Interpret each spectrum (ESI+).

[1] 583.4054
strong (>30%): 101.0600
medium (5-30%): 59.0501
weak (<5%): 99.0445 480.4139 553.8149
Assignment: Candidate ion formulas, none certain: C29H59O11+ (score 0.51, explains 58%). If right, neutral C29H58O11, [M+H]+. If C29H59O11+: assigned ions: 101.0600 C5H9O2+, 99.0445 C5H7O2+, 59.0501 C3H7O+. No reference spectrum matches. Retention 324 s.

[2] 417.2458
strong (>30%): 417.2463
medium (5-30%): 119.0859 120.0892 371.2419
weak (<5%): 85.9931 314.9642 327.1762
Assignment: Mass differences fit CH2O2 to 371.2419. Fragments with one fitting formula: 119.0859 C9H11+. No confident formula. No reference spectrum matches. Retention 325 s.

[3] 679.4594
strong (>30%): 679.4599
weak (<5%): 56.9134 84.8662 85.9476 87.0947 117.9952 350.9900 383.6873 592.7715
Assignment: Composition C33H68NaO12+; not identified further. Another ion of the same compound would help confirm this. Retention 356 s.

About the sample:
Species: Bathymodiolus brooksi
Mass spectrometer: Q Exactive
Preparation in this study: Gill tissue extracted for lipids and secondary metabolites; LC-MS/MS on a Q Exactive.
Material: gill tissue
Data set: Bathymodiolus comp
Keywords: metabolomics
